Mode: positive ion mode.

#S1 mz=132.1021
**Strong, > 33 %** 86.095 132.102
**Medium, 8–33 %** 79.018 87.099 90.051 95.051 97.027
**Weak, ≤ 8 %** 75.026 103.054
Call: Likely formula C6H13NO2 ([M+H]+, ion C6H14NO2+). Elutes at 2.9 min.

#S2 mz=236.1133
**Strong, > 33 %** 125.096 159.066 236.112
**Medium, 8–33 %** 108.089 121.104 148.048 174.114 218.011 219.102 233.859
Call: Tentative composition C9H18NO6+. A better scan would help confirm this. Some main peaks are unassigned, so the spectrum may be mixed. Elutes at 2.9 min.

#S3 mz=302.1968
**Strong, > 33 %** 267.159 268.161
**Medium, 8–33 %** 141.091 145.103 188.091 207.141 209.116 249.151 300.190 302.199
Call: Ion formula C15H28NO5+; adduct and structure open. Elutes at 3.2 min.

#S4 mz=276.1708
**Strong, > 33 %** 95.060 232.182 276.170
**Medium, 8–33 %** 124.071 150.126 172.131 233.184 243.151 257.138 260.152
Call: Ion formula C15H22N3O2+; adduct and structure open. A better scan would help confirm this. Elutes at 3.3 min.
Peak formulas, by exact mass: 95.060 C5H7N2+ | 232.182 C14H22N3+ loss of CO2 | 260.152 C15H20N2O2+• | 276.170 precursor
Possible structures for C15H21N3O2 [M+H]+ (probability): 0.10 CCCCCc1cccn1C(Cc1cnc[nH]1)C(=O)O (in silico) | 0.90 something else

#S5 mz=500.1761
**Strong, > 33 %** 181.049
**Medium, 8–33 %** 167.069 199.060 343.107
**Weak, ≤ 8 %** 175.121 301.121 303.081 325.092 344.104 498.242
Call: Tentative composition C22H30NO12+. Elutes at 3.0 min.
Peak formulas, by exact mass: 167.069 C9H11O3+ | 181.049 C9H9O4+ | 199.060 C9H11O5+ | 301.121 C21H17O2+ | 325.092 C15H17O8+
Possible structures for C22H26O12 [M+NH4]+ (probability): 0.37 4-Hydroxy-2-methoxyphenol 1-O-(6-O-syringoyl)glucoside, COc1cc(O)ccc1OC1OC(COC(=O)c2cc(OC)c(O)c(OC)c2)C(O)C(O)C1O | 0.11 COc1cc(OC2OC(COC(=O)c3cc(OC)c(O)c(OC)c3)C(O)C(O)C2O)ccc1O | 0.07 COc1ccc(OC2OC(COC(=O)c3cc(OC)c(O)c(OC)c3)C(O)C(O)C2O)c(O)c1 | 0.45 something else

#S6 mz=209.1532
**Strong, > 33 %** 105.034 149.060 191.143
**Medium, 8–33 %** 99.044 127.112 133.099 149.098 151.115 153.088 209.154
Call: Tentative composition C13H21O2+. Some main peaks are unassigned, so the spectrum may be mixed. Elutes at 3.0 min.

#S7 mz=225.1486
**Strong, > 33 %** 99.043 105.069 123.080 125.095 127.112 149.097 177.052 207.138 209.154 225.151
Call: Mass differences fit H2O to 207.138. Formula candidates: C13H21O3+ 0.87. Assuming C13H21O3+: fragment formulas: 207.138 C13H19O2+, 127.112 C8H15O+, 123.080 C8H11O+, 105.069 C8H9+, 99.043 C5H7O2+. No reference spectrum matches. Elutes at 2.9 min.

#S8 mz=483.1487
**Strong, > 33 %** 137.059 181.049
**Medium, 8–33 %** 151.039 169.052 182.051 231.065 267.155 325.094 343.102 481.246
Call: Formula: undetermined. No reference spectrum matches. Elutes at 3.0 min.

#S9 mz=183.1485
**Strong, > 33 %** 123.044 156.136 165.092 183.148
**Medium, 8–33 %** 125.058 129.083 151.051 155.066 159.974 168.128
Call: Tentative composition C10H19N2O+. This spectrum alone may not be enough to confirm it. Some main peaks are unassigned, so the spectrum may be mixed. Elutes at 3.3 min.

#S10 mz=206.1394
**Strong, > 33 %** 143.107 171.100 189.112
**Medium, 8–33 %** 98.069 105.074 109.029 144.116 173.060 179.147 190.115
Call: Ion formula C9H20NO4+; adduct and structure open. Elutes at 3.2 min.

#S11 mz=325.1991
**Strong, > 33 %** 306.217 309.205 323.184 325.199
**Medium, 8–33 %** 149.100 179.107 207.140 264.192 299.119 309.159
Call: Tentative composition C16H30NaO5+. This ion alone may not settle the call. Some main peaks are unassigned, so the spectrum may be mixed. Elutes at 3.3 min.

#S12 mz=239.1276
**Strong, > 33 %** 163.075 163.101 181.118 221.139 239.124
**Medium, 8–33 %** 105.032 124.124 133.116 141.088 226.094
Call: Formula: undetermined. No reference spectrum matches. Elutes at 3.3 min.

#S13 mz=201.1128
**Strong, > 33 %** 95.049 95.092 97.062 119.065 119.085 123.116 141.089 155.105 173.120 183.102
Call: Likely formula C10H16O4 ([M+H]+, ion C10H17O4+). Elutes at 2.9 min.

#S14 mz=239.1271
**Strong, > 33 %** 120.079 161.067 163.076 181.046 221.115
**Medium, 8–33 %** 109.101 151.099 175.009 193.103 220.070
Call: Mass differences fit H2O to 221.115. By mass alone: 109.101 C8H13+. Formula: undetermined. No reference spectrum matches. Elutes at 2.9 min.

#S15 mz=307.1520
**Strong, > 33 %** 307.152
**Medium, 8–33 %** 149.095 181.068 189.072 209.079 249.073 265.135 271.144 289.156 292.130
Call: Tentative composition C15H24NaO5+. A better scan would help confirm this. Elutes at 2.9 min.

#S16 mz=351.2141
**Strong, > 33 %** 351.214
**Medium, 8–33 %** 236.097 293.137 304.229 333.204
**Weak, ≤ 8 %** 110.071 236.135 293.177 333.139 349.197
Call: Tentative composition C18H32NaO5+. This ion alone may not settle the call. Elutes at 3.5 min.

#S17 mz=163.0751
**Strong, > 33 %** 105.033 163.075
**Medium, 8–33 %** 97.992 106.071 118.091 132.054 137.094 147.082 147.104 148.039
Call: Tentative composition C10H11O2+. A better scan would help confirm this. Elutes at 3.4 min.

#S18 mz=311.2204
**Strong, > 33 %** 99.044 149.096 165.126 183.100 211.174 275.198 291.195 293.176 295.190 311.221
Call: Tentative composition C18H31O4+. A better scan would help confirm this. Some main peaks are unassigned, so the spectrum may be mixed. Elutes at 3.4 min.

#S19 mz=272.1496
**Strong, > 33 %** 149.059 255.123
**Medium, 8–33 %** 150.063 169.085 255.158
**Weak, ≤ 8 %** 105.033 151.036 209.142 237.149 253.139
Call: Tentative composition C13H22NO5+. Elutes at 3.5 min.
Peak formulas, by exact mass: 105.033 C7H5O+ | 149.059 C9H9O2+ | 169.085 C9H13O3+ | 255.123 C13H19O5+ loss of NH3

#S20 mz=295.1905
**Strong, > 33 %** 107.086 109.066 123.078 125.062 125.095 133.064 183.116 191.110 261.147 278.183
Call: Ion formula C17H27O4+; adduct and structure open. Some main peaks are unassigned, so the spectrum may be mixed. Elutes at 3.3 min.

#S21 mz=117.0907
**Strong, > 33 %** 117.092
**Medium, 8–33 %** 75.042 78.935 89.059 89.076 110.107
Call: Ion formula C6H13O2+; adduct and structure open. A better scan would help confirm this. Elutes at 3.4 min.

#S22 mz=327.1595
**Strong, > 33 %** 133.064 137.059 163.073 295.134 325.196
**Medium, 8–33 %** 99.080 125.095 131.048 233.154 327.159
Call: Ion formula C20H23O4+; adduct and structure open. Elutes at 3.0 min.

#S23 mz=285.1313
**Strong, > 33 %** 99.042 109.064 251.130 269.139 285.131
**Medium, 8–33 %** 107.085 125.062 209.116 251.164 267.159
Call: Tentative composition C12H22NaO6+. A better scan would help confirm this. Some main peaks are unassigned, so the spectrum may be mixed. Elutes at 3.1 min.

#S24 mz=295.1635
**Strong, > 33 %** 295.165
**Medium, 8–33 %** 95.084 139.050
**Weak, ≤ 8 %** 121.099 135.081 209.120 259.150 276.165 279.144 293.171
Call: By mass alone: 139.050 C6H7N2O2+. Formula: undetermined. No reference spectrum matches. Elutes at 2.9 min.

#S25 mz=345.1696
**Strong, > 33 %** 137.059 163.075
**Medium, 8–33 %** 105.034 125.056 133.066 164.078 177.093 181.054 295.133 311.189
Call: Ion formula C20H25O5+; adduct and structure open. Some main peaks are unassigned, so the spectrum may be mixed. Elutes at 3.1 min.

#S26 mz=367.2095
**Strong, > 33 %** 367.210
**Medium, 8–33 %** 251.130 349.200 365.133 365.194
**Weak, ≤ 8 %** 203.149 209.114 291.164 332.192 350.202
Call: Tentative composition C18H32NaO6+. A better scan would help confirm this. Elutes at 3.4 min.

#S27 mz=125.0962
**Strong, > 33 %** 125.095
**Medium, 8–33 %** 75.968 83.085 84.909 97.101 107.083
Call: Likely formula C8H12O ([M+H]+, ion C8H13O+). Class: Organooxygen compounds. Elutes at 3.2 min.
Peak formulas, by exact mass: 83.085 C6H11+ loss of C2H2O | 97.101 C7H13+ loss of CO | 125.095 precursor
Possible structures for C8H12O [M+H]+ (probability): 0.09 5-methylhepta-1,5-dien-3-one, C=CC(=O)CC(C)=CC | 0.03 5-Methyl-3-methylene-5-hexen-2-one, C=C(C)CC(=C)C(C)=O | 0.03 5-methylhepta-3,6-dien-2-one, C=CC(C)C=CC(C)=O | 0.85 something else

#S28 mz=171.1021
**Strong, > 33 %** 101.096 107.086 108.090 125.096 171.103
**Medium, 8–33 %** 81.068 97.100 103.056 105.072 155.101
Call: Mass differences fit CH2O2 to 125.096, CH2O2 + H2O to 107.086. By mass alone: 107.086 C8H11+. Formula: undetermined. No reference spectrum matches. Elutes at 3.2 min.

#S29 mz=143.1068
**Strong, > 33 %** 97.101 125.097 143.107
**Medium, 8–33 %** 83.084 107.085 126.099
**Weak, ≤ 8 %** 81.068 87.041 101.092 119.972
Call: Likely formula C8H14O2 ([M+H]+, ion C8H15O2+). A better scan would help confirm this. Elutes at 3.4 min.
Peak formulas, by exact mass: 97.101 C7H13+ loss of CH2O2 | 107.085 C8H11+ loss of 2 H2O | 125.097 C8H13O+ loss of H2O | 143.107 precursor
Possible structures for C8H14O2 [M+H]+ (probability): 0.09 gamma-Octanolactone, CCCCC1CCC(=O)O1 | 0.04 3,6-Octanedione, CCC(=O)CCC(=O)CC | 0.03 6-methylheptane-2,5-dione, CC(=O)CCC(=O)C(C)C | 0.03 3-methylheptane-2,6-dione, CC(=O)CCC(C)C(C)=O | 0.03 2,5-Octanedione, CCCC(=O)CCC(C)=O | 0.78 something else

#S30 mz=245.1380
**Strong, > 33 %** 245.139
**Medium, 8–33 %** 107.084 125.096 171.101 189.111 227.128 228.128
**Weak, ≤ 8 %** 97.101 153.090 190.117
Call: Ion formula C12H21O5+; adduct and structure open. Elutes at 3.0 min.
Peak formulas, by exact mass: 97.101 C7H13+ | 125.096 C8H13O+ | 171.101 C9H15O3+ loss of C3H6O2 | 189.111 C9H17O4+ loss of C3H4O | 227.128 C12H19O4+ loss of H2O | 245.139 precursor

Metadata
Source: Homo sapiens
Acquired on: maXis
Preparation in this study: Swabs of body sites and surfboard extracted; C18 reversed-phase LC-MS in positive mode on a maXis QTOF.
Sample: method: C18 reversed phase, positive mode, maXis; material: skin swab: Chest
Data set: Surferbiome Ireland
Keywords: surfer, american gut
